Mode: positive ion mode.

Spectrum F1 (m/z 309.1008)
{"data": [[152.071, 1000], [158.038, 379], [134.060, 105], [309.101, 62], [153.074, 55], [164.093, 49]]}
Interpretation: Formula candidates: C13H17N4O3S+ (88% of fragment height). If right, neutral C13H16N4O3S, [M+H]+. Assuming C13H17N4O3S+: fragments: 158.038 C5H8N3OS+, 152.071 C8H10NO2+, 134.060 C8H8NO+. Elutes at 106 s.

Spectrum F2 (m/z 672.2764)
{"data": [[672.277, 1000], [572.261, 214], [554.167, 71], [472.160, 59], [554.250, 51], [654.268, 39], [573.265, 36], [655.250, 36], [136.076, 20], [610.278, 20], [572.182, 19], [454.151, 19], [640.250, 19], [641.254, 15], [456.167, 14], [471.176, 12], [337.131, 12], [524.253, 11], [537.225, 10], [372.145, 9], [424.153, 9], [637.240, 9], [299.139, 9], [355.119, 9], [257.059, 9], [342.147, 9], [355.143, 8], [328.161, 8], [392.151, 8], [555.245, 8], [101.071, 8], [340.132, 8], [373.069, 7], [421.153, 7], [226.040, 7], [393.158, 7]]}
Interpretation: Formula candidates: C33H42N3O12+ (89% of fragment height). Losses from the precursor: NH3 to 655.250, H2O to 654.268. By mass alone: 136.076 C8H10NO+. Elutes at 106 s.

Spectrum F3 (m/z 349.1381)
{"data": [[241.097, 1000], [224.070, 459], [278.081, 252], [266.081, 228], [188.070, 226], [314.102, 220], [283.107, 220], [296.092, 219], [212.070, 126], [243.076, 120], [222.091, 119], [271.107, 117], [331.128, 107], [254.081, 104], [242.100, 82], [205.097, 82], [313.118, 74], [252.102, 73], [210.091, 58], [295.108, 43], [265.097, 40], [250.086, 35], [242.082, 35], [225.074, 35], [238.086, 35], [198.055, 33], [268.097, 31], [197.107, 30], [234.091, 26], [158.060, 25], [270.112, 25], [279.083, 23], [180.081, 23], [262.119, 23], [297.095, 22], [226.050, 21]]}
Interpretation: Tentative composition C17H21N2O6+. Another ion of the same compound would help confirm this. Elutes at 106 s.
Annotated peaks: 331.128 C17H19N2O5+ (H2O lost); 314.102 C17H16NO5+ (H2O + NH3 lost); 313.118 C17H17N2O4+ (2 H2O lost); 296.092 C17H14NO4+ (2 H2O + NH3 lost); 295.108 C17H15N2O3+ (3 H2O lost); 283.107 C16H15N2O3+ (CH6O3 lost); 278.081 C17H12NO3+ (H9NO3 lost); 271.107 C15H15N2O3+ (C2H6O3 lost); 266.081 C16H12NO3+ (CH9NO3 lost); 265.097 C16H13N2O2+ (CH8O4 lost); 254.081 C15H12NO3+ (C2H9NO3 lost); 252.102 C16H14NO2+ (CH7NO4 lost); 243.076 C13H11N2O3+; 241.097 C14H13N2O2+; 224.070 C14H10NO2+; 222.091 C15H12NO+; 212.070 C13H10NO2+; 210.091 C14H12NO+; 205.097 C11H13N2O2+; 188.070 C11H10NO2+

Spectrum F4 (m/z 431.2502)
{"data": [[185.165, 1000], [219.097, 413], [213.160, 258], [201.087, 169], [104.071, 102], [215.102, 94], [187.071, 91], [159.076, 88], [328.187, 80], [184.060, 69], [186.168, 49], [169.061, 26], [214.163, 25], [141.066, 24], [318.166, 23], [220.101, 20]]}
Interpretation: Tentative composition C19H35N4O7+. Elutes at 110 s.
Annotated peaks: 328.187 C15H26N3O5+; 219.097 C8H15N2O5+; 215.102 C9H15N2O4+; 213.160 C11H21N2O2+; 201.087 C8H13N2O4+; 187.071 C7H11N2O4+; 185.165 C10H21N2O+; 184.060 C8H10NO4+; 159.076 C6H11N2O3+; 104.071 C4H10NO2+

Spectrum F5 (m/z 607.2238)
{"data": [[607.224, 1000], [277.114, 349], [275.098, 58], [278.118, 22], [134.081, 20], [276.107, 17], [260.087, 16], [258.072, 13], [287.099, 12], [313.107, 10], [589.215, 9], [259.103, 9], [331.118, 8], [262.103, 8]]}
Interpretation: Formula candidates: C27H35N4O12+ (100% of fragment height). By mass alone: 134.081 C5H12NO3+. Elutes at 111 s.

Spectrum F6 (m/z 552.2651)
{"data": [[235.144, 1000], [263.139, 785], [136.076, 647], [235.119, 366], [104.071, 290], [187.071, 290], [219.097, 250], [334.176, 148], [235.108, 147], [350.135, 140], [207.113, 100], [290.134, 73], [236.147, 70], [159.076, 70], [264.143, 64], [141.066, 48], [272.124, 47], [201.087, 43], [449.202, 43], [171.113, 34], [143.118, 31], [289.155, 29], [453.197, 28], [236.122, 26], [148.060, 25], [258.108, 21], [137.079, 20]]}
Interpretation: Tentative composition C25H38N5O9+. Another ion of the same compound would help confirm this. Elutes at 112 s.
Annotated peaks: 449.202 C21H29N4O7+; 350.135 C16H20N3O6+; 334.176 C17H24N3O4+; 290.134 C11H20N3O6+; 272.124 C11H18N3O5+; 263.139 C14H19N2O3+; 235.144 C13H19N2O2+; 235.119 C11H15N4O2+; 235.108 C12H15N2O3+; 219.097 C8H15N2O5+; 207.113 C11H15N2O2+; 201.087 C8H13N2O4+; 187.071 C7H11N2O4+; 159.076 C6H11N2O3+; 141.066 C6H9N2O2+; 136.076 C8H10NO+; 104.071 C4H10NO2+

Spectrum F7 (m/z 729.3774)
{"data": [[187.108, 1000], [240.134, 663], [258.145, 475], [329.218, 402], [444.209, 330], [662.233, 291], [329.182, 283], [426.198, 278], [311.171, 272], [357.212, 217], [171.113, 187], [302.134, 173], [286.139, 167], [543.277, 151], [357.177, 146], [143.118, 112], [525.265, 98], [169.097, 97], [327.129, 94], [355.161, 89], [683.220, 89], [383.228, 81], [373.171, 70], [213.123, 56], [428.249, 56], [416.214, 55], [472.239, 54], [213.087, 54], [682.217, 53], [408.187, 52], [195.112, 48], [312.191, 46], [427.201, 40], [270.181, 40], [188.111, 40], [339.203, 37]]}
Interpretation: By mass alone: 171.113 C8H15N2O2+, 143.118 C7H15N2O+. Elutes at 112 s.

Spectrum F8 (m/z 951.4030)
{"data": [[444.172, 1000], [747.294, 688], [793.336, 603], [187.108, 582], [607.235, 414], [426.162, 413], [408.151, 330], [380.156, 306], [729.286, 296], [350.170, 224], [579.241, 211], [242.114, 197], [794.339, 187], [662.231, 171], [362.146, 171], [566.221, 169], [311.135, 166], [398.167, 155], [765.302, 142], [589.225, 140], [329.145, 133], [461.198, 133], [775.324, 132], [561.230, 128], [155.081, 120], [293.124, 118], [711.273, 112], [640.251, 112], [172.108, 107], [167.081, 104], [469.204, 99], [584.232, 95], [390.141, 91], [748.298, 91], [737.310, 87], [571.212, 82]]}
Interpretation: By mass alone: 172.108 C7H14N3O2+, 155.081 C7H11N2O2+. Elutes at 113 s.

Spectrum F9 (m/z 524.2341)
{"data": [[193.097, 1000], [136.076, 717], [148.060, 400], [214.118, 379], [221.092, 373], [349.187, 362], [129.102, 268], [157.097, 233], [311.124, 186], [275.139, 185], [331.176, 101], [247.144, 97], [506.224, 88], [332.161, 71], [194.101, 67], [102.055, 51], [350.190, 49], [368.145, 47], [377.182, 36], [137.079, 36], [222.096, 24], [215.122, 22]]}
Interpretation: Tentative composition C23H34N5O9+. Elutes at 113 s.
Annotated peaks: 506.224 C23H32N5O8+ (H2O lost); 368.145 C16H22N3O7+; 332.161 C17H22N3O4+; 311.124 C14H19N2O6+; 275.139 C15H19N2O3+; 247.144 C14H19N2O2+; 221.092 C11H13N2O3+; 214.118 C9H16N3O3+; 193.097 C10H13N2O2+; 157.097 C7H13N2O2+; 148.060 C5H10NO4+; 136.076 C8H10NO+; 129.102 C6H13N2O+; 102.055 C4H8NO2+

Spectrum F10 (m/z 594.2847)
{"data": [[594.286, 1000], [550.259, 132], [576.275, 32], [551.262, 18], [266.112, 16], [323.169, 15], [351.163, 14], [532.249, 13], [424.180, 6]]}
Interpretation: Tentative composition C24H41N7NaO9+. Elutes at 113 s.
Annotated peaks: 594.286 C24H41N7NaO9+ (precursor); 576.275 C24H39N7NaO8+ (H2O lost); 550.259 C22H37N7NaO8+ (C2H4O lost)

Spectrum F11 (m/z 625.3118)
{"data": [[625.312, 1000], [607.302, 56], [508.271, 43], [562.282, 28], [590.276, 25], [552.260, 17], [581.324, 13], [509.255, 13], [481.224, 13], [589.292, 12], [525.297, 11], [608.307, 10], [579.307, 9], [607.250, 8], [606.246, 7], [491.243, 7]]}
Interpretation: Formula candidates: C34H45N2O9+ (91% of fragment height). If right, neutral C34H44N2O9, [M+H]+. Assuming C34H45N2O9+: fragment formulas: 607.302 C34H43N2O8+, 590.276 C34H40NO8+, 589.292 C34H41N2O7+, 581.324 C33H45N2O7+, 579.307 C33H43N2O7+, 562.282 C33H40NO7+, 552.260 C31H38NO8+, 525.297 C30H41N2O6+, 508.271 C30H38NO6+, 491.243 C30H35O6+, 481.224 C28H33O7+. Losses from the precursor: H2O to 607.302, H2O + NH3 to 590.276, 2 H2O to 589.292, CO2 to 581.324. Elutes at 116 s.

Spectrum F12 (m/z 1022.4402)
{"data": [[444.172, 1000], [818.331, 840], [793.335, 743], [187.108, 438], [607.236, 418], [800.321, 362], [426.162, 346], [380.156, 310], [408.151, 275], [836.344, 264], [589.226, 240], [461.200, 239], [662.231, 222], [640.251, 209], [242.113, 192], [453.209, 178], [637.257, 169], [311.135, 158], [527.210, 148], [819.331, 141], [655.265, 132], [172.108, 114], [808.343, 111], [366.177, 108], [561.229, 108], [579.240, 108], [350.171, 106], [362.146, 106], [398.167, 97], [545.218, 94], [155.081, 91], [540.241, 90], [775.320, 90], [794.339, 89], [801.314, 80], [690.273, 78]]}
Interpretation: By mass alone: 172.108 C7H14N3O2+, 155.081 C7H11N2O2+. Elutes at 116 s.

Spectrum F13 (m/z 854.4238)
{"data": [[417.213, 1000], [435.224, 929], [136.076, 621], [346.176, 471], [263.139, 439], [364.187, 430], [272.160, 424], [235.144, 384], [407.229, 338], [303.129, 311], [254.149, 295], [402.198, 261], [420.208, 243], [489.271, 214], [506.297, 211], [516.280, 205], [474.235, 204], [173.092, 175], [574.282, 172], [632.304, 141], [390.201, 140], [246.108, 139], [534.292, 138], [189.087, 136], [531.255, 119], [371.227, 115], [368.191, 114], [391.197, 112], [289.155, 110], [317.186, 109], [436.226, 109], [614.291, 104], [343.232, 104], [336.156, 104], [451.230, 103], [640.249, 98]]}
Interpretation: By mass alone: 173.092 C7H13N2O3+, 136.076 C8H10NO+. Often a marker: 136.076 (tyrosine immonium); isomers are possible. Elutes at 117 s.

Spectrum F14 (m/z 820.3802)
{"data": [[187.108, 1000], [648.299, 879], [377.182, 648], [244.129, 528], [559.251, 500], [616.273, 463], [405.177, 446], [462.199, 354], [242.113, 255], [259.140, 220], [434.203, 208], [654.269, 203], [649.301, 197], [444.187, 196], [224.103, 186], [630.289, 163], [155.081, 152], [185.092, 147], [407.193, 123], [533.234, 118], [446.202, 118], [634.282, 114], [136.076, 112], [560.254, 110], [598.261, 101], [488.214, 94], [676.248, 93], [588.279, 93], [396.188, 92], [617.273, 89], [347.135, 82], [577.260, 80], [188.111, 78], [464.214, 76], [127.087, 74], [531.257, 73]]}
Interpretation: By mass alone: 155.081 C7H11N2O2+, 136.076 C8H10NO+, 127.087 C6H11N2O+. Elutes at 121 s.

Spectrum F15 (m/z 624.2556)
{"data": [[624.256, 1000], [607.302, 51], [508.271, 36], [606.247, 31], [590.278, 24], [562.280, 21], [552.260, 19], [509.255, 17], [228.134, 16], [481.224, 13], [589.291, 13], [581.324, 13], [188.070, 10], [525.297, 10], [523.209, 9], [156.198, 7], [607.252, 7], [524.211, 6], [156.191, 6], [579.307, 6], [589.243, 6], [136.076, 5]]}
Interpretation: Losses from the precursor: H2O to 606.247. By mass alone: 136.076 C8H10NO+. Elutes at 125 s.

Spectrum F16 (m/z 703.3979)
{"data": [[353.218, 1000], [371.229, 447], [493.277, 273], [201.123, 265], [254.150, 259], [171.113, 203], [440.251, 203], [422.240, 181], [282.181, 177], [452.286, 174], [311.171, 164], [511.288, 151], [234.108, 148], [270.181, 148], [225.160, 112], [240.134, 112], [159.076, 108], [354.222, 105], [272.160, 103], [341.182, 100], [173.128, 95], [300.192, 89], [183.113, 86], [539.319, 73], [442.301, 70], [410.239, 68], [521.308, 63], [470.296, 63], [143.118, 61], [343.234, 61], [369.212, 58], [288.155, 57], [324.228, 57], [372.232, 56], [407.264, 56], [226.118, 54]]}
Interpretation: By mass alone: 173.128 C8H17N2O2+, 171.113 C8H15N2O2+, 159.076 C6H11N2O3+, 143.118 C7H15N2O+. Elutes at 128 s.

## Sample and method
Organism or sample type: Streptomyces sp.
MS platform: Q Exactive
Preparation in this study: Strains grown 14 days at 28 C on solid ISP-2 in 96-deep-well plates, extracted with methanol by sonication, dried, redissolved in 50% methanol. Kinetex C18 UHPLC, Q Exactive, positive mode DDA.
Extract: methanol
Material: culture extract
Time: 14 days
Method: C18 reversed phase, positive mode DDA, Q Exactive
Medium: ISP-2 agar
Title: 100 actinobacteria strains in ISP-2 media
Accession: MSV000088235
